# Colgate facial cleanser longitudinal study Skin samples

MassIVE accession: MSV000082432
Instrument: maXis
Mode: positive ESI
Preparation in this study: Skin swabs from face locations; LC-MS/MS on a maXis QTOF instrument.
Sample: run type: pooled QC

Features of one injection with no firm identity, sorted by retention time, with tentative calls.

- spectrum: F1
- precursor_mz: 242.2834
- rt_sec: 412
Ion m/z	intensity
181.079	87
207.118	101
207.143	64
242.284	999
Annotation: Composition C16H36N+; not identified further.

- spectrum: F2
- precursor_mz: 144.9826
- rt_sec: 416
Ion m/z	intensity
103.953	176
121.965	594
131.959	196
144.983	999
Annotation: Reads as inorganic or metal-containing ion. Estimated probability 0.80.

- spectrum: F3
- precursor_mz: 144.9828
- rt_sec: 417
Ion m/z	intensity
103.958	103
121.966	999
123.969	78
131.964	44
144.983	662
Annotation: Best ion formula, uncertain: C5H2N2NaS+. A better scan would help confirm this. Some main peaks are unassigned, so the spectrum may be mixed.

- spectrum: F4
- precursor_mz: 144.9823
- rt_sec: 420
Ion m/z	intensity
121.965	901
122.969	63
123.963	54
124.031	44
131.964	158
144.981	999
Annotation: Reads as inorganic or metal-containing ion. Estimated probability 0.80.

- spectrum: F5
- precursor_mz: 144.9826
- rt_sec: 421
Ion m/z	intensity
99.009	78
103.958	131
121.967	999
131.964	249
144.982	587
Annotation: Likely chromium adduct ion: CrC2H7NO3+. Estimated probability 0.86.

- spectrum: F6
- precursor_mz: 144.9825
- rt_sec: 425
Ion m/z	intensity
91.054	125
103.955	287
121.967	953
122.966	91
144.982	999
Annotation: Best ion formula, uncertain: C5H2N2NaS+. A better scan would help confirm this. Some main peaks are unassigned, so the spectrum may be mixed.

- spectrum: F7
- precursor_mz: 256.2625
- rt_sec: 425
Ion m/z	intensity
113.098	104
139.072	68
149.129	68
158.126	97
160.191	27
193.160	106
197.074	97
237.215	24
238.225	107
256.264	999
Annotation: Best ion formula, uncertain: C16H34NO+.

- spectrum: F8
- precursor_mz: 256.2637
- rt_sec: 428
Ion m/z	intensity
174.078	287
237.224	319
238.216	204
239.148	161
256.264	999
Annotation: Best ion formula, uncertain: C16H34NO+. A better scan would help confirm this.

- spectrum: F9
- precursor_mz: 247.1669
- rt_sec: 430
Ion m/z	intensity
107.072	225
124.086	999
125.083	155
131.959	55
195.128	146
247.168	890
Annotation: Best ion formula, uncertain: C12H19N6+. A better scan would help confirm this. Estimated probability 0.62.

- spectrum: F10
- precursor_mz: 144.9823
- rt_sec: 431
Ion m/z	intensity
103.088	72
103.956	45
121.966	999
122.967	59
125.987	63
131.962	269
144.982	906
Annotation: Reads as inorganic or metal-containing ion. Estimated probability 0.80.

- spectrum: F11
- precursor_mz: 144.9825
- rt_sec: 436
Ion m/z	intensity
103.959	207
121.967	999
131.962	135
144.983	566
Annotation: Likely chromium adduct ion: CrC2H7NO3+. Estimated probability 0.86.

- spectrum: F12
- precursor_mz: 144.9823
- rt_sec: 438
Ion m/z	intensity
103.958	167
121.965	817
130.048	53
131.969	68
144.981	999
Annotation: Best ion formula, uncertain: C5H2N2NaS+. A better scan would help confirm this.

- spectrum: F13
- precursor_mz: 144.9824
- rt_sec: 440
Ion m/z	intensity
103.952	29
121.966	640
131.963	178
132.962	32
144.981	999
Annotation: Reads as inorganic or metal-containing ion. Estimated probability 0.80.

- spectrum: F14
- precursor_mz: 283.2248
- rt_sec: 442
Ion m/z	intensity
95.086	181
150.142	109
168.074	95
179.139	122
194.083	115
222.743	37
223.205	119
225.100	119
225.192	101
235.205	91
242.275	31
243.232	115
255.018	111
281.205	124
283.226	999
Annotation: Best ion formula, uncertain: C15H32NaO3+. Another ion of the same compound would help confirm this.

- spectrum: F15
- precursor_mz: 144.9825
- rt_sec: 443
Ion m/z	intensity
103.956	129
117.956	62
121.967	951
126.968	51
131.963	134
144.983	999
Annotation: Reads as inorganic or metal-containing ion. Estimated probability 0.80.

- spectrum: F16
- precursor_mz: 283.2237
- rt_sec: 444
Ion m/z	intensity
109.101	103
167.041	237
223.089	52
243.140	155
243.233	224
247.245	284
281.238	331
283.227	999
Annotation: Best ion formula, uncertain: C15H32NaO3+. Another ion of the same compound would help confirm this.

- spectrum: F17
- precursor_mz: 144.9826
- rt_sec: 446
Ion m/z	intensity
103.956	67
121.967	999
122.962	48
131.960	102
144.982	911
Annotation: Likely chromium adduct ion: CrC2H7NO3+. Estimated probability 0.86.

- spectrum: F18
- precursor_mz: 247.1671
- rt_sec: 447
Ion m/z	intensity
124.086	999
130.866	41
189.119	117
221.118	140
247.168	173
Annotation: Best ion formula, uncertain: C12H19N6+. A better scan would help confirm this. Estimated probability 0.79.

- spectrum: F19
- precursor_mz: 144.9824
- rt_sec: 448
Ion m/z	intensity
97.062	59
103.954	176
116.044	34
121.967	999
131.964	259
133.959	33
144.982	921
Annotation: Best ion formula, uncertain: C5H2N2NaS+. A better scan would help confirm this. Some main peaks are unassigned, so the spectrum may be mixed.
